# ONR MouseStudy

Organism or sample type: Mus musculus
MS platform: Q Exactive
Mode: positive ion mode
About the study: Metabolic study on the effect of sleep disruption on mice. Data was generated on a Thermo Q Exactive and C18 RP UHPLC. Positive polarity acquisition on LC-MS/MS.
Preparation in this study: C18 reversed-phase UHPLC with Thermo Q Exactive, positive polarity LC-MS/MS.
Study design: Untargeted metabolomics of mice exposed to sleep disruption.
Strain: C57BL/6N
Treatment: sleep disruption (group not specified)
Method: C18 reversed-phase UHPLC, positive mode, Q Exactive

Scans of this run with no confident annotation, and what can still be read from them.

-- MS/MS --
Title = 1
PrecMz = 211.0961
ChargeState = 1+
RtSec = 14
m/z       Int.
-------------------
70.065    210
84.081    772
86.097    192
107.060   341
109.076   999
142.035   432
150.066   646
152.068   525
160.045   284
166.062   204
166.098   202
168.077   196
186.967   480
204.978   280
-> Small ions: 109.076 C6H9N2+, 107.060 C6H7N2+, 70.065 C4H8N+. Possible markers: 70.065 (proline immonium). Formula: undetermined. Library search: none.

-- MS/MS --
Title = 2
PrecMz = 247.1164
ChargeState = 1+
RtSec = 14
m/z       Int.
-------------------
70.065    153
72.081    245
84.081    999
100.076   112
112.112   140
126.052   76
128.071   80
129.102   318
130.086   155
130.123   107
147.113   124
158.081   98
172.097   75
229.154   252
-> Small ions: 112.112 C7H14N+, 84.081 C5H10N+, 72.081 C4H10N+, 70.065 C4H8N+. Possible markers: 84.081 (lysine or pipecolate immonium), 70.065 (proline immonium). Formula: undetermined. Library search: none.

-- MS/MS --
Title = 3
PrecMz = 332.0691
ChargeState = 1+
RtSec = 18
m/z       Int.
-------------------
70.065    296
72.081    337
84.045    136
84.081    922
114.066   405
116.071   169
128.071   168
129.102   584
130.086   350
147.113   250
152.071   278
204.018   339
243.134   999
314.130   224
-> Small ions: 116.071 C5H10NO2+, 84.081 C5H10N+, 84.045 C4H6NO+, 72.081 C4H10N+, 70.065 C4H8N+. Possible markers: 84.081 (lysine or pipecolate immonium), 70.065 (proline immonium). Formula: undetermined. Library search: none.

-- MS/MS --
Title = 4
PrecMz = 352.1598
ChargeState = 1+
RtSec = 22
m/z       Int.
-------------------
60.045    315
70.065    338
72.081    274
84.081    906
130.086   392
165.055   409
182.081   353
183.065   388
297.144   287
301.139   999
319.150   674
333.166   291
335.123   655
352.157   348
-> Small ions: 84.081 C5H10N+, 72.081 C4H10N+, 70.065 C4H8N+, 60.045 C2H6NO+. Possible markers: 84.081 (lysine or pipecolate immonium), 70.065 (proline immonium). Formula: undetermined. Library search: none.

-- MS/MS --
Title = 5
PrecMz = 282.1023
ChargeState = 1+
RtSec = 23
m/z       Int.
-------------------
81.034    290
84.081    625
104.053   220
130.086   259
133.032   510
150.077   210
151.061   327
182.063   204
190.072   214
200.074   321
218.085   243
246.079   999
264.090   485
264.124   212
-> Small ions: 84.081 C5H10N+, 81.034 C5H5O+. Possible markers: 84.081 (lysine or pipecolate immonium). Formula: undetermined. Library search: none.

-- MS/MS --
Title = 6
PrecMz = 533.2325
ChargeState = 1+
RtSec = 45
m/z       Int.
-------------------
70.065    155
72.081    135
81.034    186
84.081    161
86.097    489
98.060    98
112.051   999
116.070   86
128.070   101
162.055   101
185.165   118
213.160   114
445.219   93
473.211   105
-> Neutral losses: C2H4O2 to 473.211. Small ions: 116.070 C5H10NO2+, 86.097 C5H12N+, 84.081 C5H10N+, 81.034 C5H5O+, 72.081 C4H10N+, 70.065 C4H8N+. Possible markers: 86.097 (leucine or isoleucine immonium), 84.081 (lysine or pipecolate immonium), 70.065 (proline immonium). Formula: undetermined. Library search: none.

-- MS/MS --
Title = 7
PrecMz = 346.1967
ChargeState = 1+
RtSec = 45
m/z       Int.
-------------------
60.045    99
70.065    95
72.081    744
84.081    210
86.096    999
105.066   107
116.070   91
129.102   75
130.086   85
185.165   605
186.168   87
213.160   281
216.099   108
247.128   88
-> C15H28N3O6+; most likely C15H27N3O6 as [M+H]+. No structure assigned. Likely class: Polypeptides.
Peaks: 60.045 C2H6NO+; 70.065 C4H8N+; 72.081 C4H10N+; 84.081 C5H10N+; 86.096 C5H12N+; 105.066 C3H9N2O2+; 116.070 C5H10NO2+; 129.102 C6H13N2O+; 130.086 C6H12NO2+; 185.165 C10H21N2O+; 213.160 C11H21N2O2+; 216.099 C8H14N3O4+; 247.128 C10H19N2O5+ (loss of C5H9NO)
Candidates for C15H27N3O6 [M+H]+, with the chance of each: Val-Leu-Asp, CC(C)CC(NC(=O)C(N)C(C)C)C(=O)NC(CC(=O)O)C(=O)O, p=11%; Val-Ile-Asp, CCC(C)C(NC(=O)C(N)C(C)C)C(=O)NC(CC(=O)O)C(=O)O, p=5%; Leu-Val-Asp, CC(C)CC(N)C(=O)NC(C(=O)NC(CC(=O)O)C(=O)O)C(C)C, p=3%; none of these, p=81%

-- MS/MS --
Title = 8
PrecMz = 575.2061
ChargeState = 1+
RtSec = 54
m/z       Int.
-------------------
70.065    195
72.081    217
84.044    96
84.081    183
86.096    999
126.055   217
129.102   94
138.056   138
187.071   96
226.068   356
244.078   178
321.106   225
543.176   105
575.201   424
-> C22H36N2NaO14+; most likely C22H36N2O14 as [M+Na]+. No structure assigned. This ion alone may not settle the call.
Peaks: 70.065 C4H8N+; 72.081 C4H10N+; 84.044 C4H6NO+; 84.081 C5H10N+; 86.096 C5H12N+; 126.055 C6H8NO2+; 129.102 C6H13N2O+; 138.056 C7H8NO2+; 187.071 C7H11N2O4+; 226.068 C8H13NNaO5+; 244.078 C8H15NNaO6+; 321.106 C13H18N2NaO6+; 575.201 C22H36N2NaO14+ precursor
